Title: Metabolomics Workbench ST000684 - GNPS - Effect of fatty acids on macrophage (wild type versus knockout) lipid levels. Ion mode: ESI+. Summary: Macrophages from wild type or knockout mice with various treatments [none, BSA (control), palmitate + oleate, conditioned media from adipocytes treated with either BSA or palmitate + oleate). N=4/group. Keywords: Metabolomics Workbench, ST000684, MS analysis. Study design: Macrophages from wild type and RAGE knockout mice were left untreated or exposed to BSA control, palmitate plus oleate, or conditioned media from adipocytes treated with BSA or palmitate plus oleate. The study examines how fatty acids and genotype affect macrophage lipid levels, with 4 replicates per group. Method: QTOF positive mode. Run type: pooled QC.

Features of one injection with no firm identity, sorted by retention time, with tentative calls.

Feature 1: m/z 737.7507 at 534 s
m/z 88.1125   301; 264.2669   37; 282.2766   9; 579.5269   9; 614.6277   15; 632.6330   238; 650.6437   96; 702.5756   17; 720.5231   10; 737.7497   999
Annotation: By mass alone: 88.1125 C5H14N+. Tentative formulas, best first: C47H97N2O3+ 0.35. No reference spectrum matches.

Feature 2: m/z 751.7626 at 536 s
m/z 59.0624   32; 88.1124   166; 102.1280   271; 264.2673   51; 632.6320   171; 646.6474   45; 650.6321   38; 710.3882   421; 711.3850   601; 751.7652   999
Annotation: By mass alone: 102.1280 C6H16N+, 88.1124 C5H14N+. No formula scored well. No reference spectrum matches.

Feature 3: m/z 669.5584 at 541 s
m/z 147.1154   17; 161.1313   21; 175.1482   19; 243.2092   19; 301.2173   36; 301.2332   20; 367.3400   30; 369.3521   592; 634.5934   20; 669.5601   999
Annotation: [M+H]+ of C47H72O2; a weak lead is CC(C=CC1=C(C)CCCC1(C)C)=CC=CC(C)=CC(=O)OC1CCC2(C)C(=CCC3C2CCC2(C)C(C(C)CCCC(C)C)CCC32)C1 or something close to it.
Fragment ions: 301.2173 C20H29O2+; 369.3521 C27H45+; 669.5601 C47H73O2+ (precursor)
Candidates for C47H72O2 [M+H]+, with the chance of each: CC(C=CC1=C(C)CCCC1(C)C)=CC=CC(C)=CC(=O)OC1CCC2(C)C(=CCC3C2CCC2(C)C(C(C)CCCC(C)C)CCC32)C1, p=26%; CC(C=CC1=C(C)CCCC1(C)C)=CC=CC(C)=CC(=O)OC1CCC2(C)C(=CCC3C4CC(C(C)CCCC(C)C)CC4(C)CCC32)C1, p=11%; other, p=63%

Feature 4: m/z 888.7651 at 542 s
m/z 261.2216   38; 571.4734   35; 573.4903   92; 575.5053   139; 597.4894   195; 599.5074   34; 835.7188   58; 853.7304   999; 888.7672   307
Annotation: C55H102NO7+; most likely C55H98O7 as [M+NH4]+. No structure assigned. Class: Glycerolipids.
Fragment ions: 573.4903 C37H65O4+; 575.5053 C37H67O4+; 835.7188 C55H95O5+; 853.7304 C55H97O6+; 888.7672 C55H102NO7+ (precursor)

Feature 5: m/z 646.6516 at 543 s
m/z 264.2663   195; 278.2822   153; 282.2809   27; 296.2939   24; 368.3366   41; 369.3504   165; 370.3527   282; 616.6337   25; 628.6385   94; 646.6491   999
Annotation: The ion is C43H84NO2+. This scan alone may not settle the call.

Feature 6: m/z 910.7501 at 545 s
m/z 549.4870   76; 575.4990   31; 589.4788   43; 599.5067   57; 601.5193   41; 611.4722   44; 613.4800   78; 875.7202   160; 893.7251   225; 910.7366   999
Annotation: C57H100NO7+; most likely C57H96O7 as [M+NH4]+. No structure assigned.
Fragment ions: 549.4870 C35H65O4+; 575.4990 C37H67O4+; 589.4788 C37H65O5+; 601.5193 C39H69O4+; 611.4722 C35H65NO7+•; 613.4800 C39H65O5+; 893.7251 C57H97O7+

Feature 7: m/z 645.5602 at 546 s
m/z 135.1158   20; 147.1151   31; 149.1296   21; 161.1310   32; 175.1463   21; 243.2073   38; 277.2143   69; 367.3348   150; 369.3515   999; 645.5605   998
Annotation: A weak lead: CE 18:4, C45H72O2, [M+H]+.
Fragment ions: 277.2143 C18H29O2+; 367.3348 C27H43+; 369.3515 C27H45+; 645.5605 C45H73O2+ (precursor)

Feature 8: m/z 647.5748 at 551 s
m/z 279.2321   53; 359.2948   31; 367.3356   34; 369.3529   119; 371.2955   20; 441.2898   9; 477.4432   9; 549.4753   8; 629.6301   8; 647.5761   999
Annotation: A weak lead: CE 18:3, C45H74O2, [M+H]+.
Fragment ions: 279.2321 C18H31O2+; 359.2948 C24H39O2+; 367.3356 C27H43+; 369.3529 C27H45+; 371.2955 C25H39O2+; 477.4432 C35H57+; 647.5761 C45H75O2+ (precursor)

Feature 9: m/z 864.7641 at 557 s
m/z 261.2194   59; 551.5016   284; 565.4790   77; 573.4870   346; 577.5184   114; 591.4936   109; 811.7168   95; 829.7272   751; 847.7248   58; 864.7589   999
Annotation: C53H102NO7+; most likely C53H98O7 as [M+NH4]+. No structure assigned. Class: Glycerolipids.
Fragment ions: 261.2194 C18H29O+; 551.5016 C35H67O4+; 565.4790 C35H65O5+; 577.5184 C37H69O4+; 591.4936 C37H67O5+; 811.7168 C53H95O5+; 829.7272 C53H97O6+; 864.7589 C53H102NO7+ (precursor)

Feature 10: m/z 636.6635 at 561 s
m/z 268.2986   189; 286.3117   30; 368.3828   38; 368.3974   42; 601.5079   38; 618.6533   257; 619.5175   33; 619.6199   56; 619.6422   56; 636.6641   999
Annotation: Neutral losses: H2O to 618.6533. Tentative formulas, best first: C42H86NO2+ 0.91. Top candidate: [M+H]+ of C42H85NO2. Under C42H86NO2+: main product ions: 618.6533 C42H84NO+, 286.3117 C18H40NO+, 268.2986 C18H38N+. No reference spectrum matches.

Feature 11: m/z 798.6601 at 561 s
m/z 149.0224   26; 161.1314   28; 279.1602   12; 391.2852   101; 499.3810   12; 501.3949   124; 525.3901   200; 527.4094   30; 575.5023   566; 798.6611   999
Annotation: Best ion formula, uncertain: C50H88NO6+.
Fragment ions: 149.0224 C8H5O3+; 161.1314 C12H17+; 391.2852 C24H39O4+; 501.3949 C32H53O4+; 525.3901 C34H53O4+; 527.4094 C34H55O4+; 575.5023 C37H67O4+; 798.6611 C50H88NO6+ (precursor)

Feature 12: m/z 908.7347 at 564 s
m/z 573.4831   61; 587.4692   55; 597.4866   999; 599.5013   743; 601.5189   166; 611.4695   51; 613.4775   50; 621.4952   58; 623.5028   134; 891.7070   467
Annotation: C57H98NO7+; most likely C57H94O7 as [M+NH4]+. No structure assigned. Class: Glycerolipids.
Fragment ions: 573.4831 C37H65O4+; 597.4866 C39H65O4+; 599.5013 C39H67O4+; 601.5189 C39H69O4+; 611.4695 C39H63O5+; 623.5028 C41H67O4+; 891.7070 C57H95O7+

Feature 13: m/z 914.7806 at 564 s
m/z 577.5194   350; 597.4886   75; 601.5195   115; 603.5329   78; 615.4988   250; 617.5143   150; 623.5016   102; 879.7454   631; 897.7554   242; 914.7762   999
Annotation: Best ion formula, uncertain: C57H104NO7+.
Fragment ions: 577.5194 C37H69O4+; 597.4886 C39H65O4+; 601.5195 C39H69O4+; 603.5329 C39H71O4+; 615.4988 C39H67O5+; 617.5143 C39H69O5+; 879.7454 C57H99O6+; 897.7554 C57H101O7+; 914.7762 C57H104NO7+ (precursor)

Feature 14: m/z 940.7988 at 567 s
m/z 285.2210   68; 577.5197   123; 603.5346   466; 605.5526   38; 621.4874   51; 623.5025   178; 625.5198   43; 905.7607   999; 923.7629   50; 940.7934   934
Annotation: Best ion formula, uncertain: C59H106NO7+.
Fragment ions: 285.2210 C20H29O+; 577.5197 C37H69O4+; 603.5346 C39H71O4+; 623.5025 C41H67O4+; 625.5198 C41H69O4+; 905.7607 C59H101O6+; 923.7629 C59H103O7+; 940.7934 C59H106NO7+ (precursor)

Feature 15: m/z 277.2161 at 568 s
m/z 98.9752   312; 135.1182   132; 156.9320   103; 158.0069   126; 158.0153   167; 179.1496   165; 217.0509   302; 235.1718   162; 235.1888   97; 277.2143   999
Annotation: Best ion formula, uncertain: C18H29O2+.

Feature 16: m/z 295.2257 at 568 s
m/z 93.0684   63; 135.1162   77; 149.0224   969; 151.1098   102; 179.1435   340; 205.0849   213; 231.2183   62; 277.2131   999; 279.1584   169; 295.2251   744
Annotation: By mass alone: 135.1162 C10H15+. No formula scored well. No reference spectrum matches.

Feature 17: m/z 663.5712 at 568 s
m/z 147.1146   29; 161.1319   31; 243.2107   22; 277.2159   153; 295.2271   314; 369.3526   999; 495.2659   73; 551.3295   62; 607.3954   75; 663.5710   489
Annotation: C45H75O3+; most likely C45H74O3 as [M+H]+. No structure assigned. Class: Steroids and steroid derivatives.
Fragment ions: 277.2159 C18H29O2+; 295.2271 C18H31O3+; 369.3526 C27H45+; 663.5710 C45H75O3+ (precursor)
Candidates for C45H74O3 [M+H]+, with the chance of each: CCCCCc1oc(CCCCCCC(=O)OC2CCC3(C)C(=CCC4C3CCC3(C)C(C(C)CCCC(C)C)CCC43)C2)c(C)c1C, p=14%; other, p=86%

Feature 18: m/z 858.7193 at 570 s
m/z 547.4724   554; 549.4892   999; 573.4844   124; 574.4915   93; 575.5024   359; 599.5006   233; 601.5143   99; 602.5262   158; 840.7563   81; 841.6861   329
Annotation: Best ion formula, uncertain: C53H96NO7+. Class: Glycerolipids.
Fragment ions: 547.4724 C35H63O4+; 573.4844 C37H65O4+; 575.5024 C37H67O4+; 599.5006 C39H67O4+; 601.5143 C39H69O4+; 602.5262 C39H70O4+•; 841.6861 C53H93O7+

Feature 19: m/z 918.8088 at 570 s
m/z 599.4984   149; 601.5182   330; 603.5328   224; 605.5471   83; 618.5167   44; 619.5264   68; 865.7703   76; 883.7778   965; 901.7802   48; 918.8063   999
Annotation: Best ion formula, uncertain: C57H108NO7+.
Fragment ions: 601.5182 C39H69O4+; 603.5328 C39H71O4+; 605.5471 C39H73O4+; 619.5264 C39H71O5+; 883.7778 C57H103O6+; 901.7802 C57H105O7+; 918.8063 C57H108NO7+ (precursor)

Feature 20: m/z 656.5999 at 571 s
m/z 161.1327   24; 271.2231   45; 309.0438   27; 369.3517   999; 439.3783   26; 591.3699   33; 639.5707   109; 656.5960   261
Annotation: C43H78NO3+; most likely C43H74O3 as [M+NH4]+. No structure assigned. Class: Steroids and steroid derivatives.
Fragment ions: 369.3517 C27H45+; 639.5707 C43H75O3+; 656.5960 C43H78NO3+ (precursor)

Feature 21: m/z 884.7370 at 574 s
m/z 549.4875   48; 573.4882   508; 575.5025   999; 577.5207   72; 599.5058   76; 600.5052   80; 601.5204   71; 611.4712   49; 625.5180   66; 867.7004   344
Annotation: Best ion formula, uncertain: C55H98NO7+.
Fragment ions: 549.4875 C35H65O4+; 573.4882 C37H65O4+; 575.5025 C37H67O4+; 599.5058 C39H67O4+; 601.5204 C39H69O4+; 625.5180 C41H69O4+; 867.7004 C55H95O7+

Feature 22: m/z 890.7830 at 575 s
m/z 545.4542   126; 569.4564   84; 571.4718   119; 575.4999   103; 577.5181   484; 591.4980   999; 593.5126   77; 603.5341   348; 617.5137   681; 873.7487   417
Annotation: Best ion formula, uncertain: C55H104NO7+.
Fragment ions: 545.4542 C35H61O4+; 575.4999 C37H67O4+; 577.5181 C37H69O4+; 591.4980 C37H67O5+; 593.5126 C37H69O5+; 603.5341 C39H71O4+; 617.5137 C39H69O5+; 873.7487 C55H101O7+

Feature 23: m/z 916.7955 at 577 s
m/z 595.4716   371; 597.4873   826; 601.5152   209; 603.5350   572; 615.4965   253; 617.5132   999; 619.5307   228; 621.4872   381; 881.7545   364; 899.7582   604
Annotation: C57H106NO7+; most likely C57H102O7 as [M+NH4]+. No structure assigned.
Fragment ions: 601.5152 C39H69O4+; 603.5350 C39H71O4+; 615.4965 C39H67O5+; 617.5132 C39H69O5+; 619.5307 C39H71O5+; 881.7545 C57H101O6+

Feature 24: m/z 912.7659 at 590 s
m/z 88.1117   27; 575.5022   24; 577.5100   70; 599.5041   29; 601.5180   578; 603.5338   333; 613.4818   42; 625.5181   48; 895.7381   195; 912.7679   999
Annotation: Best ion formula, uncertain: C57H102NO7+.
Fragment ions: 575.5022 C37H67O4+; 599.5041 C39H67O4+; 601.5180 C39H69O4+; 603.5338 C39H71O4+; 613.4818 C39H65O5+; 625.5181 C41H69O4+; 895.7381 C57H99O7+; 912.7679 C57H102NO7+ (precursor)

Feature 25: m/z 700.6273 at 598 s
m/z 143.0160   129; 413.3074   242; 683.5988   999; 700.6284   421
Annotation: [M+NH4]+ of C42H82O4S; a weak lead is octadecyl 3-(3-octadecoxy-3-oxopropyl)sulfanylpropanoate, CCCCCCCCCCCCCCCCCCOC(=O)CCSCCC(=O)OCCCCCCCCCCCCCCCCCC or something close to it.
Fragment ions: 143.0160 C6H7O2S+; 683.5988 C42H83O4S+; 700.6284 C42H86NO4S+ (precursor)
Candidates for C42H82O4S [M+NH4]+, with the chance of each: octadecyl 3-(3-octadecoxy-3-oxopropyl)sulfanylpropanoate, CCCCCCCCCCCCCCCCCCOC(=O)CCSCCC(=O)OCCCCCCCCCCCCCCCCCC, p=52%; CC(C)CCCCCCCCCCCCCCCOC(=O)CCSCCC(=O)OCCCCCCCCCCCCCCCC(C)C, p=11%; other, p=37%

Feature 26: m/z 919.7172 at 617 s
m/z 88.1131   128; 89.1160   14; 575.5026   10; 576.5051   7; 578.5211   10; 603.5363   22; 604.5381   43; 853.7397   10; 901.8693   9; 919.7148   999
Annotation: Best ion formula, uncertain: C57H100KO6+. Another ion of the same compound would help confirm this.

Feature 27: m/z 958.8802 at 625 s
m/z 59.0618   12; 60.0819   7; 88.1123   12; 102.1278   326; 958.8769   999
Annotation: Best ion formula, uncertain: C61H116NO6+. This scan alone may not settle the call.

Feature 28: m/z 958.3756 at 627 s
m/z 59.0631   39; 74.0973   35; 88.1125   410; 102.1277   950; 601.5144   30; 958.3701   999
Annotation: By mass alone: 102.1277 C6H16N+, 88.1125 C5H14N+. No formula scored well. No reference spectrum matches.

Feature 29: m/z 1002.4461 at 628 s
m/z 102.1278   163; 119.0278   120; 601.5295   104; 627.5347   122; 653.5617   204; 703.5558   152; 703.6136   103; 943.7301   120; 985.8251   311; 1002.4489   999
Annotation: By mass alone: 102.1278 C6H16N+. No formula scored well. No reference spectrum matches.

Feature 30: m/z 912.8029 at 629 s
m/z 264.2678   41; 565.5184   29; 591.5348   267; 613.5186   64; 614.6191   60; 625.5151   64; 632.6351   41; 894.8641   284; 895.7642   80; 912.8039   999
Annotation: The ion is C58H106NO6+.
Fragment ions: 264.2678 C18H34N+; 565.5184 C36H69O4+; 591.5348 C38H71O4+; 613.5186 C40H69O4+; 614.6191 C42H80NO+; 625.5151 C41H69O4+; 632.6351 C42H82NO2+; 912.8039 C58H106NO6+ (precursor)

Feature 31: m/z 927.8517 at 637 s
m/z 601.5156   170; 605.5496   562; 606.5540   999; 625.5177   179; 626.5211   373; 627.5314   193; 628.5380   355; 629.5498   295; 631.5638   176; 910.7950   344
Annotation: Best ion formula, uncertain: C59H111N2O5+. Another ion of the same compound would help confirm this.
Fragment ions: 601.5156 C39H69O4+; 605.5496 C39H73O4+; 627.5314 C41H71O4+; 628.5380 C41H72O4+•; 629.5498 C41H73O4+; 631.5638 C41H75O4+

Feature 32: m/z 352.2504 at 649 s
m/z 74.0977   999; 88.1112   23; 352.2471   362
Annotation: Best ion formula, uncertain: C20H34NO4+. This scan alone may not settle the call.

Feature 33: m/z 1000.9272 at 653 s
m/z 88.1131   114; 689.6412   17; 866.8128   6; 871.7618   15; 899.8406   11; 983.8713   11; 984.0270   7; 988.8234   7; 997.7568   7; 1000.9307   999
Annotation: Best ion formula, uncertain: C64H122NO6+.

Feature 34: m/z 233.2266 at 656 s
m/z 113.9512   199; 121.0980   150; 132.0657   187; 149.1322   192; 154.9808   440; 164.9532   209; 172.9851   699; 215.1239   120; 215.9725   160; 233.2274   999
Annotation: Best ion formula, uncertain: C17H29+. The call may need more than this one scan. Some main peaks are unassigned, so the spectrum may be mixed.
